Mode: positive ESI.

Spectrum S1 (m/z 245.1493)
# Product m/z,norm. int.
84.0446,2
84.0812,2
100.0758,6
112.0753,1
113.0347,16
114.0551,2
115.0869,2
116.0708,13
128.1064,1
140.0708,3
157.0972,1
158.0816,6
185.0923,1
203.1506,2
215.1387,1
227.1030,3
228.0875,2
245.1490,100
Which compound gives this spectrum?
Small ions: 158.0816 C7H12NO3+, 157.0972 C7H13N2O2+, 140.0708 C7H10NO2+, 116.0708 C5H10NO2+, 115.0869 C5H11N2O+, 114.0551 C5H8NO2+, 113.0347 C4H5N2O2+, 100.0758 C5H10NO+, 84.0812 C5H10N+, 84.0446 C4H6NO+. Ranked ion formulas (unconfirmed): C11H21N2O4+, score 0.22. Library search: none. Retention 0.6 min.

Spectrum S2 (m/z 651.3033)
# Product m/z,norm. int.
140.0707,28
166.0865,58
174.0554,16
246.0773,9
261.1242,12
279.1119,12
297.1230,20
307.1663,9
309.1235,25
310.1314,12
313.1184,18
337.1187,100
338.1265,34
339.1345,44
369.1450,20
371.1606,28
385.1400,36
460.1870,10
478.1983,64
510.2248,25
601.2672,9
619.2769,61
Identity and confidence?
Ion C34H43N4O9+, likely [M+H]+ of C34H42N4O9; structure open. Retention 2.6 min.
Peak assignments: 619.2769 C33H39N4O8+ (CH4O lost); 601.2672 C33H37N4O7+ (CH6O2 lost); 510.2248 C27H32N3O7+; 478.1983 C26H28N3O6+; 460.1870 C26H26N3O5+; 385.1400 C20H21N2O6+; 371.1606 C20H23N2O5+; 369.1450 C20H21N2O5+; 339.1345 C19H19N2O4+; 338.1265 C19H18N2O4+•; 337.1187 C19H17N2O4+; 313.1184 C17H17N2O4+; 310.1314 C18H18N2O3+•; 309.1235 C18H17N2O3+; 307.1663 C16H23N2O4+; 297.1230 C17H17N2O3+; 261.1242 C14H17N2O3+; 246.0773 C13H12NO4+; 174.0554 C10H8NO2+; 166.0865 C9H12NO2+; 140.0707 C7H10NO2+
Possible structures for C34H42N4O9 [M+H]+ (probability): COC(=O)C1C(=O)c2c([nH]c(CC3NC(=O)C(C)=C3CCO)c2C)C1c1[nH]c(CC2NC(=O)C(CCO)=C2C)c(C)c1CCC(=O)O (in silico) (0.06); COC(=O)C1C(=O)c2c([nH]c(Cc3[nH]c(C=O)c(C)c3CCO)c2C)C1c1[nH]c(CC2NC(=O)C(CO)C2C)c(C)c1CCC(=O)O (in silico) (0.04); not listed (0.90)

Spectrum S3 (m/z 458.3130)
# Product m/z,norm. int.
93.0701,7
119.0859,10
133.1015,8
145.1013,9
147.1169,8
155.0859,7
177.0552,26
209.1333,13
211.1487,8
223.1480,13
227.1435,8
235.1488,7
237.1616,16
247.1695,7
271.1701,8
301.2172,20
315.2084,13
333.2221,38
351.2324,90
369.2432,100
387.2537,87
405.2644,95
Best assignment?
Ion C24H44NO7+, likely [M+NH4]+ of C24H40O7; structure open. Likely class: Steroids and steroid derivatives. Retention 2.8 min.
Peak assignments: 405.2644 C24H37O5+ (2 H2O + NH3 lost); 387.2537 C24H35O4+ (H9NO3 lost); 369.2432 C24H33O3+ (H11NO4 lost); 247.1695 C16H23O2+; 235.1488 C18H19+; 227.1435 C16H19O+; 223.1480 C17H19+; 211.1487 C16H19+; 209.1333 C16H17+; 177.0552 C10H9O3+; 155.0859 C12H11+; 147.1169 C11H15+; 145.1013 C11H13+; 133.1015 C10H13+; 119.0859 C9H11+; 93.0701 C7H9+
Possible structures for C24H40O7 [M+NH4]+ (probability): CC(CCC(=O)O)C1CCC2C3C(O)CC4CC(O)CC(O)(O)C4(C)C3CC(O)C12C (0.14); CC(CCC(=O)O)C1CCC2C3C(O)C(O)C4CC(O)(O)CCC4(C)C3CC(O)C12C (0.05); CC(CCC(=O)O)C1CCC2C3C(O)C(O)C4CC(O)C(O)CC4(C)C3CC(O)C12C (in silico) (0.05); not listed (0.76)

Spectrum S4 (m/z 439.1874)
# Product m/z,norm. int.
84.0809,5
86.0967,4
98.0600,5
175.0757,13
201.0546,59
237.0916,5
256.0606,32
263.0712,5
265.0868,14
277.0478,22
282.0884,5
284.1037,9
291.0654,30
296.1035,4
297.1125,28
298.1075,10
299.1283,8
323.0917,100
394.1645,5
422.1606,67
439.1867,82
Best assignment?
Ion C24H27N2O6+, likely [M+H]+ of C24H26N2O6; structure open. Retention 2.2 min.
Peak assignments: 439.1867 precursor; 422.1606 C24H24NO6+ (NH3 lost); 394.1645 C23H24NO5+ (CH3NO lost); 323.0917 C19H15O5+; 299.1283 C18H19O4+; 298.1075 C17H16NO4+; 297.1125 C18H17O4+; 291.0654 C18H11O4+; 265.0868 C17H13O3+; 263.0712 C17H11O3+; 256.0606 C14H10NO4+; 237.0916 C16H13O2+; 201.0546 C12H9O3+; 175.0757 C11H11O2+; 98.0600 C5H8NO+; 86.0967 C5H12N+; 84.0809 C5H10N+

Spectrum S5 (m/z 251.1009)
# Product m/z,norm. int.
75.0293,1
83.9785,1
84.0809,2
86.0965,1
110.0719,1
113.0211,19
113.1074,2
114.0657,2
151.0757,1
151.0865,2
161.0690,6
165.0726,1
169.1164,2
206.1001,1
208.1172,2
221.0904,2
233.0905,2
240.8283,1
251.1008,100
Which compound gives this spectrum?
Precursor loses H2O to 233.0905. Small ions: 151.0865 C8H11N2O+, 151.0757 C9H11O2+, 113.1074 C6H13N2+, 86.0965 C5H12N+, 84.0809 C5H10N+. No formula scored well. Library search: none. Retention 0.7 min.

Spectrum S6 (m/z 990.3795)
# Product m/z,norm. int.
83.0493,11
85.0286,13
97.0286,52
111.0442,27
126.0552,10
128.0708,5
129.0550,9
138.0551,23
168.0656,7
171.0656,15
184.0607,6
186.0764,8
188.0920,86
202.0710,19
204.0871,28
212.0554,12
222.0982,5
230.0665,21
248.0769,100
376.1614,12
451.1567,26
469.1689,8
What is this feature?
Small ions: 171.0656 C8H11O4+, 168.0656 C8H10NO3+, 138.0551 C7H8NO2+, 129.0550 C6H9O3+, 128.0708 C6H10NO2+, 126.0552 C6H8NO2+, 111.0442 C6H7O2+, 97.0286 C5H5O2+, 85.0286 C4H5O2+, 83.0493 C5H7O+. No formula scored well. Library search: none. Retention 2.0 min.

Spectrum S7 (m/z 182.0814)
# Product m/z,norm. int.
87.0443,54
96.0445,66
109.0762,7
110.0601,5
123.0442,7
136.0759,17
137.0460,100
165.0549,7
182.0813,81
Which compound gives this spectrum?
Composition C9H12NO3+; not identified further. Retention 0.6 min.
Peak assignments: 182.0813 precursor; 165.0549 C9H9O3+ (NH3 lost); 136.0759 C8H10NO+ (CH2O2 lost); 123.0442 C7H7O2+ (C2H5NO lost); 110.0601 C6H8NO+ (C3H4O2 lost); 96.0445 C5H6NO+ (C4H6O2 lost); 87.0443 C4H7O2+ (C5H5NO lost)

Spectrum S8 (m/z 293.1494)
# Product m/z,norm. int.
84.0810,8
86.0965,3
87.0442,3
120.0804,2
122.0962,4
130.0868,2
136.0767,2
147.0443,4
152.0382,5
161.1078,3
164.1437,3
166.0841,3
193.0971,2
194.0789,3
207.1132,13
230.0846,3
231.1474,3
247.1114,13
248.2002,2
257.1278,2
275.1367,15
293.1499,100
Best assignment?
Precursor loses 2 H2O to 257.1278, C5H8O4 to 161.1078. Small ions: 164.1437 C11H18N+, 161.1078 C10H13N2+, 130.0868 C6H12NO2+, 122.0962 C8H12N+, 120.0804 C8H10N+, 87.0442 C4H7O2+, 86.0965 C5H12N+, 84.0810 C5H10N+. Commonly read as 86.0965 (leucine or isoleucine immonium), 84.0810 (lysine or pipecolate immonium), though other structures fit. No formula scored well. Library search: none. Retention 2.1 min.

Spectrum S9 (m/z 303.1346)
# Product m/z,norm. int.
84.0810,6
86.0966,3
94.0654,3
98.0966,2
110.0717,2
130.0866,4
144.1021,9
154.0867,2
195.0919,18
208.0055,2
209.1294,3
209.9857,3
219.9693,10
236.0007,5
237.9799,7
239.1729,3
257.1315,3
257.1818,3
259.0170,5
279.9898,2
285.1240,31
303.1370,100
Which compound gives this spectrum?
Precursor loses H2O to 285.1240. Small ions: 154.0867 C8H12NO2+, 144.1021 C7H14NO2+, 130.0866 C6H12NO2+, 110.0717 C5H8N3+, 98.0966 C6H12N+, 94.0654 C6H8N+, 86.0966 C5H12N+, 84.0810 C5H10N+. Commonly read as 84.0810 (lysine or pipecolate immonium), though other structures fit. No formula scored well. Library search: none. Retention 2.1 min.

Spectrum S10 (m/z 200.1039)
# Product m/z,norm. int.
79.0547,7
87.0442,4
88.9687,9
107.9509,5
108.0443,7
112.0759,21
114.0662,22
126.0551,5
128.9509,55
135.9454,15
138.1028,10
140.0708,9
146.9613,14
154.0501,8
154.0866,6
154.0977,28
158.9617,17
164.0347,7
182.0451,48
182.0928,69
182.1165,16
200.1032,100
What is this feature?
Ion C8H14N3O3+, likely [M+H]+ of C8H13N3O3; structure open. Retention 0.6 min.

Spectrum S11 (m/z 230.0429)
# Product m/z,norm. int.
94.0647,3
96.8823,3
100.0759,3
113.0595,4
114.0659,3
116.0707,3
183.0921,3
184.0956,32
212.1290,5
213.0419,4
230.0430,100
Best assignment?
Small ions: 116.0707 C5H10NO2+, 114.0659 C4H8N3O+. No formula scored well. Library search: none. Retention 2.1 min.

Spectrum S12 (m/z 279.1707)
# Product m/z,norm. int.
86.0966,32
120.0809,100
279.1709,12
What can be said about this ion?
Tentatively H-Phe-Leu-OH, CC(C)CC(NC(=O)C(N)Cc1ccccc1)C(=O)O or a related isomer (C15H22N2O3, [M+H]+). Likely class: Carboxylic acids and derivatives. Retention 2.2 min.
Peak assignments: 279.1709 precursor; 120.0809 C8H10N+; 86.0966 C5H12N+

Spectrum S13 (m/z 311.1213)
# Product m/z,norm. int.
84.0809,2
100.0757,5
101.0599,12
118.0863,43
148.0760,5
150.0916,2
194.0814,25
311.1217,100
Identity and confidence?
Small ions: 118.0863 C5H12NO2+, 101.0599 C5H9O2+, 100.0757 C5H10NO+. Ranked ion formulas (unconfirmed): C12H20N2NaO6+, score 0.21. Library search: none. Retention 0.6 min.

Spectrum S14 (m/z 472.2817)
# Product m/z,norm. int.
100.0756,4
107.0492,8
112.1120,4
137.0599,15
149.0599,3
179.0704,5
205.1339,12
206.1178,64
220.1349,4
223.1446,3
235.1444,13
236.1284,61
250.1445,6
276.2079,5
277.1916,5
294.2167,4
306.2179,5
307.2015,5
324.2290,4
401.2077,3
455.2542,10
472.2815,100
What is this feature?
Tentative composition C26H38N3O5+. Retention 2.2 min.
Peak assignments: 472.2815 precursor; 455.2542 C26H35N2O5+ (NH3 lost); 401.2077 C22H29N2O5+ (C4H9N lost); 324.2290 C17H30N3O3+; 307.2015 C17H27N2O3+; 306.2179 C17H28N3O2+; 277.1916 C16H25N2O2+; 276.2079 C16H26N3O+; 250.1445 C14H20NO3+; 236.1284 C13H18NO3+; 235.1444 C13H19N2O2+; 223.1446 C12H19N2O2+; 206.1178 C12H16NO2+; 205.1339 C12H17N2O+; 179.0704 C10H11O3+; 149.0599 C9H9O2+; 137.0599 C8H9O2+; 112.1120 C7H14N+; 107.0492 C7H7O+; 100.0756 C5H10NO+
Possible structures for C26H37N3O5 [M+H]+ (probability): COc1cc(CCC(=O)NCCCN(CCCCN)C(=O)CCc2ccc(O)cc2)ccc1O (in silico) (0.07); COc1cc(CCC(=O)NCCCCNCCCNC(=O)CCc2ccc(O)cc2)ccc1O (in silico) (0.03); not listed (0.90)

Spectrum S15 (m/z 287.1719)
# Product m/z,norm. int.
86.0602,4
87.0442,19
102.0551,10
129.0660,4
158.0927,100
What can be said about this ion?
Ranked ion formulas (unconfirmed): C12H23N4O4+, score 0.80. The first would be C12H22N4O4 as [M+H]+. Assuming C12H23N4O4+: peaks explained: 158.0927 C6H12N3O2+, 129.0660 C5H9N2O2+, 102.0551 C4H8NO2+, 87.0442 C4H7O2+, 86.0602 C4H8NO+. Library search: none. Retention 1.3 min.

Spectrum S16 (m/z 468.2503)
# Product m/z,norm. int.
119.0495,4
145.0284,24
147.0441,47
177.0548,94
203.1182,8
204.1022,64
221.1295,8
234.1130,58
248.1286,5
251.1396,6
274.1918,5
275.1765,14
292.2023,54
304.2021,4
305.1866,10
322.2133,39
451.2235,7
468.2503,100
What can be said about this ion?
Tentatively COc1cc(C=CC(=O)NCCCCN(CCCN)C(=O)C=Cc2ccc(O)cc2)ccc1O or a related isomer (C26H33N3O5, [M+H]+). Likely class: Cinnamic acids and derivatives. Retention 2.3 min.
Peak assignments: 468.2503 precursor; 451.2235 C26H31N2O5+ (NH3 lost); 322.2133 C17H28N3O3+; 305.1866 C17H25N2O3+; 304.2021 C17H26N3O2+; 292.2023 C16H26N3O2+; 275.1765 C16H23N2O2+; 274.1918 C16H24N3O+; 251.1396 C13H19N2O3+; 248.1286 C14H18NO3+; 234.1130 C13H16NO3+; 221.1295 C12H17N2O2+; 204.1022 C12H14NO2+; 203.1182 C12H15N2O+; 177.0548 C10H9O3+; 147.0441 C9H7O2+; 145.0284 C9H5O2+; 119.0495 C8H7O+
Possible structures for C26H33N3O5 [M+H]+ (probability): COc1cc(C=CC(=O)NCCCCN(CCCN)C(=O)C=Cc2ccc(O)cc2)ccc1O (0.12); COc1cc(C=CC(=O)NCCCCNCCCNC(=O)C=Cc2ccc(O)cc2)ccc1O (0.11); COc1cc(C=CC(=O)N(CCCCN)CCCNC(=O)C=Cc2ccc(O)cc2)ccc1O (0.10); COc1cc(C=CC(=O)NCCCNCCCCNC(=O)C=Cc2ccc(O)cc2)ccc1O (0.05); not listed (0.62)

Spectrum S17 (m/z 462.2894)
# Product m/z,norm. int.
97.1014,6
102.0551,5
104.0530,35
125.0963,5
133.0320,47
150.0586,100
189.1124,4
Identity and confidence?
Tentative composition C23H44NO6S+. Retention 2.5 min.
Peak assignments: 189.1124 C9H17O4+; 150.0586 C5H12NO2S+; 133.0320 C5H9O2S+; 125.0963 C8H13O+; 104.0530 C4H10NS+; 102.0551 C4H8NO2+; 97.1014 C7H13+

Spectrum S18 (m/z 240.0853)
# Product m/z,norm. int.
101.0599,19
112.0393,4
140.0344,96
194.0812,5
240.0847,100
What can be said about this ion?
Ion C9H15NNaO5+, likely [M+Na]+ of C9H15NO5; structure open. Another ion of the same compound would help confirm this. Retention 0.7 min.
Peak assignments: 240.0847 precursor; 140.0344 C6H6NO3+; 112.0393 C5H6NO2+; 101.0599 C5H9O2+

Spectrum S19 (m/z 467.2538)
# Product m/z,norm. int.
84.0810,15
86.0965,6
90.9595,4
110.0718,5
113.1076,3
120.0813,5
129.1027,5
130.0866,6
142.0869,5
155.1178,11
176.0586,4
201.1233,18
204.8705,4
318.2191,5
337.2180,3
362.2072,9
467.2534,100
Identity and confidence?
Small ions: 155.1178 C8H15N2O+, 142.0869 C7H12NO2+, 130.0866 C6H12NO2+, 129.1027 C6H13N2O+, 120.0813 C8H10N+, 113.1076 C6H13N2+, 110.0718 C5H8N3+, 86.0965 C5H12N+, 84.0810 C5H10N+. Commonly read as 120.0813 (phenylalanine immonium), 110.0718 (histidine immonium), 86.0965 (leucine or isoleucine immonium), though other structures fit. No formula scored well. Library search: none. Retention 2.1 min.

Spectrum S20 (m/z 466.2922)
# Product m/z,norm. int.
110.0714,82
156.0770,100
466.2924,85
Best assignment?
Tentative composition C24H40N3O6+. Likely class: Carboxylic acids and derivatives. Retention 2.4 min.
Peak assignments: 466.2924 precursor; 156.0770 C6H10N3O2+; 110.0714 C5H8N3+

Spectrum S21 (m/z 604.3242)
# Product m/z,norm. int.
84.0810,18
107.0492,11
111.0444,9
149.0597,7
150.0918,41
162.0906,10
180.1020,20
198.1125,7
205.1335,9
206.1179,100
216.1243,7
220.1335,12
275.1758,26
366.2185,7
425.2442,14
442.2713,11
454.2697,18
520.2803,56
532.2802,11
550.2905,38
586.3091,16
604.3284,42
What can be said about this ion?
Tentative composition C31H46N3O9+. Retention 2.2 min.
Peak assignments: 604.3284 precursor; 550.2905 C31H40N3O6+ (3 H2O lost); 532.2802 C31H38N3O5+ (H8O4 lost); 520.2803 C30H38N3O5+ (CH8O4 lost); 454.2697 C26H36N3O4+; 442.2713 C25H36N3O4+; 425.2442 C25H33N2O4+; 366.2185 C22H28N3O2+; 275.1758 C16H23N2O2+; 220.1335 C13H18NO2+; 216.1243 C10H18NO4+; 206.1179 C12H16NO2+; 205.1335 C12H17N2O+; 198.1125 C10H16NO3+; 180.1020 C10H14NO2+; 162.0906 C10H12NO+; 150.0918 C9H12NO+; 149.0597 C9H9O2+; 111.0444 C6H7O2+; 107.0492 C7H7O+; 84.0810 C5H10N+
Possible structures for C31H45N3O9 [M+H]+ (probability): O=C(CCc1ccc(O)cc1)NCCCN(CCCCNCC(=O)C(O)C(O)C(O)CO)C(=O)CCc1ccc(O)cc1 (in silico) (0.14); not listed (0.86)

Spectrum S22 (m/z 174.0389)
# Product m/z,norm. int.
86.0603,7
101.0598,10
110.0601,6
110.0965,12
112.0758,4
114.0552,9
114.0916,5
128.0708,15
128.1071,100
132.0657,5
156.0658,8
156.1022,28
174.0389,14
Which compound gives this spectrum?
Small ions: 114.0552 C5H8NO2+, 86.0603 C4H8NO+. No formula scored well. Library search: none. Retention 0.6 min.

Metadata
Species: Mus musculus
Instrument: Q Exactive
Material: feces
Extract: 50% methanol in water
Method: LC-MS/MS positive mode, Q Exactive, C18
Project: Sex differences in HCC mouse fecal
